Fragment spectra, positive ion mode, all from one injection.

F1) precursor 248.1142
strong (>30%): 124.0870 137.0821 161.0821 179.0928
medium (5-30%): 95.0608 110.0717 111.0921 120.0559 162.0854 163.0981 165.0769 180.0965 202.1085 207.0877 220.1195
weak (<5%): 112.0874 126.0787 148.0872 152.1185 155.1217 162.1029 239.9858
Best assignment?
Best ion formula, uncertain: C11H14N5O2+. RT = 477 s.
Fragment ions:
220.1195 C10H14N5O+
207.0877 C9H11N4O2+
202.1085 C10H12N5+
179.0928 C8H11N4O+
165.0769 C7H9N4O+
163.0981 C8H11N4+
162.1029 C9H12N3+
161.0821 C8H9N4+
152.1185 C8H14N3+
148.0872 C8H10N3+
137.0821 C6H9N4+
124.0870 C6H10N3+
120.0559 C6H6N3+
112.0874 C5H10N3+
111.0921 C6H11N2+
110.0717 C5H8N3+
95.0608 C5H7N2+

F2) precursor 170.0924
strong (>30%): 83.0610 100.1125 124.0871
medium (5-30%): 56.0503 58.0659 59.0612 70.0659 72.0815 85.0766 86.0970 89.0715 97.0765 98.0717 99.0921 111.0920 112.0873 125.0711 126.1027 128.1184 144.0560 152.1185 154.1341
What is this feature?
Likely formula C7H11N3O2 ([M+H]+, ion C7H12N3O2+). RT = 477 s.
Candidates, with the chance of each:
1-Methyl-L-histidine, Cn1cnc(CC(N)C(=O)O)c1 as [M+H]+ (6%)
3-methylhistidine, C[n+]1c[nH]cc1CC(N)C(=O)O as [M+H]+ (6%)
2-(1H-imidazol-5-ylmethylamino)propanoic acid, CC(NCc1cnc[nH]1)C(=O)O as [M+H]+ (4%)
something else (84%)
Fragment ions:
126.1027 C6H12N3+
125.0711 C6H9N2O+
124.0871 C6H10N3+
112.0873 C5H10N3+
111.0920 C6H11N2+
99.0921 C5H11N2+
98.0717 C4H8N3+
97.0765 C5H9N2+
89.0715 C3H9N2O+
86.0970 C5H12N+
85.0766 C4H9N2+
83.0610 C4H7N2+
72.0815 C4H10N+
70.0659 C4H8N+
59.0612 C2H7N2+
58.0659 C3H8N+
56.0503 C3H6N+

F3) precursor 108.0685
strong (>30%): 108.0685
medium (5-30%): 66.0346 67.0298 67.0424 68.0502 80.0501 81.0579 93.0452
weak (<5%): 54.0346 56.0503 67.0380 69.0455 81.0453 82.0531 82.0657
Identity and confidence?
Precursor loses HCN to 81.0579. RT = 477 s

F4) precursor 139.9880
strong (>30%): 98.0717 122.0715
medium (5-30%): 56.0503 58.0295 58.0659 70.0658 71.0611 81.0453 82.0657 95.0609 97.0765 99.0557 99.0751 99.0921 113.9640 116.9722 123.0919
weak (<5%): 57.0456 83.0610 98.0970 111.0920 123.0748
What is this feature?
Likely inorganic or metal-containing ion. This scan alone may not settle the call. RT = 478 s

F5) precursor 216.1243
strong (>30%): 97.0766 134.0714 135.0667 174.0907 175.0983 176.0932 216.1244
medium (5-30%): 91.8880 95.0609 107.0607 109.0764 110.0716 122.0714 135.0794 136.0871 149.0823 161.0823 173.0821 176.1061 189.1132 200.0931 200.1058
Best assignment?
The ion is C11H14N5+. This scan alone may not settle the call. RT = 480 s.
Fragment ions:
216.1244 C11H14N5+ precursor
200.1058 C11H12N4+•
200.0931 C10H10N5+
189.1132 C10H13N4+
176.1061 C9H12N4+•
176.0932 C8H10N5+
175.0983 C9H11N4+
174.0907 C9H10N4+•
173.0821 C9H9N4+
161.0823 C8H9N4+
149.0823 C7H9N4+
136.0871 C7H10N3+
135.0794 C7H9N3+•
135.0667 C6H7N4+
134.0714 C7H8N3+
122.0714 C6H8N3+
110.0716 C5H8N3+
109.0764 C6H9N2+
107.0607 C6H7N2+
97.0766 C5H9N2+
95.0609 C5H7N2+

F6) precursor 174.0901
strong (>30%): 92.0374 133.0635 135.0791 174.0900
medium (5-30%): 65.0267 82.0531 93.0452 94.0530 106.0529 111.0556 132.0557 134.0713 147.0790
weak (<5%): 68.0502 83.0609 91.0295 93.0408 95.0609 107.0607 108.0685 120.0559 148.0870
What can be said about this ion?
Precursor loses HCN to 147.0790. RT = 482 s

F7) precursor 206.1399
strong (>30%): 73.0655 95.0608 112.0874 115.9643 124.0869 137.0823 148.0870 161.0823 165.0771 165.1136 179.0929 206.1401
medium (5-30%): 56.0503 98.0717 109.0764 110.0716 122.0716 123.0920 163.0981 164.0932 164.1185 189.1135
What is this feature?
Best ion formula, uncertain: C10H16N5+. RT = 486 s.
Fragment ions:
206.1401 C10H16N5+ precursor
189.1135 C10H13N4+
165.1136 C8H13N4+
164.1185 C9H14N3+
164.0932 C7H10N5+
163.0981 C8H11N4+
161.0823 C8H9N4+
148.0870 C8H10N3+
137.0823 C6H9N4+
124.0869 C6H10N3+
123.0920 C7H11N2+
122.0716 C6H8N3+
112.0874 C5H10N3+
110.0716 C5H8N3+
109.0764 C6H9N2+
98.0717 C4H8N3+
95.0608 C5H7N2+
56.0503 C3H6N+

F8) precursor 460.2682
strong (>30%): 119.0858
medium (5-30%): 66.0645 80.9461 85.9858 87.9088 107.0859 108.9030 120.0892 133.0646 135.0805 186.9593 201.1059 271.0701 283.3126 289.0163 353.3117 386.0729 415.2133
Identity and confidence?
Best ion formula, uncertain: C26H38NO6+. This scan alone may not settle the call. RT = 487 s.
Fragment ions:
415.2133 C24H31O6+
135.0805 C9H11O+
133.0646 C9H9O+
119.0858 C9H11+
107.0859 C8H11+

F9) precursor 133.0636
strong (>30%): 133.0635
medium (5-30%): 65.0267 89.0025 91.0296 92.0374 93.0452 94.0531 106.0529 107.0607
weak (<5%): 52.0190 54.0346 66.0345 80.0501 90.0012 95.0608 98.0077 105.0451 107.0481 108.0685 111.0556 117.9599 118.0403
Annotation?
Precursor loses HCN to 106.0529. RT = 487 s

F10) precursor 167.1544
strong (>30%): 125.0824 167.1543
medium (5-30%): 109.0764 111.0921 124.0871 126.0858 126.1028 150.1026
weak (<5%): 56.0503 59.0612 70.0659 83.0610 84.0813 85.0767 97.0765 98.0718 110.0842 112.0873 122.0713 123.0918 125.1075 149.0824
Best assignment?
Best ion formula, uncertain: C10H19N2+. The call may need more than this one scan. Some main peaks are unassigned, so the spectrum may be mixed. RT = 490 s

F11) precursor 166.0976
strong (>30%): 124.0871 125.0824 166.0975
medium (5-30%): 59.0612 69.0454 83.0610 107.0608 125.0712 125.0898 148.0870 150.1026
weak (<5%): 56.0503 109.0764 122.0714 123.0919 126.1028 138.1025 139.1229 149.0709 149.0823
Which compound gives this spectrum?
Likely formula C8H11N3O ([M+H]+, ion C8H12N3O+). RT = 492 s.
Candidates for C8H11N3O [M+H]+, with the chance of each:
N-(2,5-dimethylpyrimidin-4-yl)acetamide, CC(=O)Nc1nc(C)ncc1C (in silico) (9%)
CC(=O)Nc1cnc(C)nc1C (in silico) (4%)
CC(=O)Nc1nc(C)cnc1C (in silico) (4%)
something else (83%)
Fragment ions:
166.0975 C8H12N3O+ precursor
149.0709 C8H9N2O+
148.0870 C8H10N3+
125.0712 C6H9N2O+
124.0871 C6H10N3+
109.0764 C6H9N2+
107.0608 C6H7N2+
83.0610 C4H7N2+
69.0454 C3H5N2+
59.0612 C2H7N2+

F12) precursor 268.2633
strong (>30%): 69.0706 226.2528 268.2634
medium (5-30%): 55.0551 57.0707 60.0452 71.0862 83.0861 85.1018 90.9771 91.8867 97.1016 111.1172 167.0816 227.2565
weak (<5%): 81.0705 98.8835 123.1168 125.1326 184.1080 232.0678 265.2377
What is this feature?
Best ion formula, uncertain: C17H34NO+. RT = 492 s.
Fragment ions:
268.2634 C17H34NO+ precursor
226.2528 C15H32N+
125.1326 C9H17+
123.1168 C9H15+
111.1172 C8H15+
97.1016 C7H13+
85.1018 C6H13+
83.0861 C6H11+
81.0705 C6H9+
71.0862 C5H11+
69.0706 C5H9+
60.0452 C2H6NO+
57.0707 C4H9+
55.0551 C4H7+

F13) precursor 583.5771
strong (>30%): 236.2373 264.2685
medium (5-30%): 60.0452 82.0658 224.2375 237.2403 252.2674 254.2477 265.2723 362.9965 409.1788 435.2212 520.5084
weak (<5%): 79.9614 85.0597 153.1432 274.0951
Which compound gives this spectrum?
Probably Cer 36:1;O2, C36H71NO3, as [M+NH4]+. RT = 492 s.
Fragment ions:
520.5084 C34H66NO2+
264.2685 C18H34N+
254.2477 C16H32NO+
236.2373 C16H30N+
224.2375 C15H30N+
82.0658 C5H8N+
60.0452 C2H6NO+

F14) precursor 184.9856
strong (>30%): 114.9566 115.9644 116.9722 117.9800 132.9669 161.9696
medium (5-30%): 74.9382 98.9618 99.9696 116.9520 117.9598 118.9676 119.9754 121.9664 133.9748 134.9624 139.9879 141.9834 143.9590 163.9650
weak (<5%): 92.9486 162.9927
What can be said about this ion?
Likely inorganic or metal-containing ion. RT = 494 s

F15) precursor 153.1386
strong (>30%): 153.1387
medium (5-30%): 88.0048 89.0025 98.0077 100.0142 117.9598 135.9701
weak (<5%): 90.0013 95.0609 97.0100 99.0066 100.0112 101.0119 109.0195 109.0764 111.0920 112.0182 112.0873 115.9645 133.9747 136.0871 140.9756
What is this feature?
The ion is C9H17N2+. This scan alone may not settle the call. RT = 494 s

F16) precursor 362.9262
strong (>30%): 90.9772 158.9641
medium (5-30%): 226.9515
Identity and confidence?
Reads as salt cluster ion (C5H5O10Na6+). RT = 494 s

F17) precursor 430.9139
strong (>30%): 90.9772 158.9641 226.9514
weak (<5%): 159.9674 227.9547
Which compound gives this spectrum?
Reads as salt cluster ion (C6H6O12Na7+). RT = 494 s

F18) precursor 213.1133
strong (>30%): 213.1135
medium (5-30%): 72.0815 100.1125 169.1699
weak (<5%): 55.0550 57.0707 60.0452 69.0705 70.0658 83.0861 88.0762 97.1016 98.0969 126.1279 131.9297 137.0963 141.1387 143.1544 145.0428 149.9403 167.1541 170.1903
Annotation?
Best ion formula, uncertain: C12H13N4+. Another ion of the same compound would help confirm this. RT = 495 s

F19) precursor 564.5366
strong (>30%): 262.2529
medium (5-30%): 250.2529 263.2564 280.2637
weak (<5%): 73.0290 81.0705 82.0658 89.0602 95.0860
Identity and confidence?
A weak lead: Cer 36:2;O2, C36H69NO3, [M+H]+. RT = 496 s.
Fragment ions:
280.2637 C18H34NO+
262.2529 C18H32N+
250.2529 C17H32N+

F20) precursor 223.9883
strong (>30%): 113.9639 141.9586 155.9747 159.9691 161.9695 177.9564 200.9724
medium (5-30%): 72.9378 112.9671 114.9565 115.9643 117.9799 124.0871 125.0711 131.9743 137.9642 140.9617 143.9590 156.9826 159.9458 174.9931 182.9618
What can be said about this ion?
Likely inorganic or metal-containing ion. RT = 497 s

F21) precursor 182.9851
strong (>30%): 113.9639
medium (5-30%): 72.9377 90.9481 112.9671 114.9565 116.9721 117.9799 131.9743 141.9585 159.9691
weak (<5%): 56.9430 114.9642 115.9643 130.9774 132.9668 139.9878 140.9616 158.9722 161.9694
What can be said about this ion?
Likely inorganic or metal-containing ion. RT = 497 s

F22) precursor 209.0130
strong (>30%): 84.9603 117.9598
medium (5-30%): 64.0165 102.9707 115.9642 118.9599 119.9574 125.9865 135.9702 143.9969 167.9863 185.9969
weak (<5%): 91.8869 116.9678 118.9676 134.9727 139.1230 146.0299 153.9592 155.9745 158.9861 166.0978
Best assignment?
Likely inorganic or metal-containing ion. RT = 498 s

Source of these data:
MS platform: Q Exactive
Study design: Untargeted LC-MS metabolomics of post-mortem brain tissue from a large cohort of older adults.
Run type: blank
Project: ROSMAP - U19-600 LCMS Metabolomics Sample Cohort
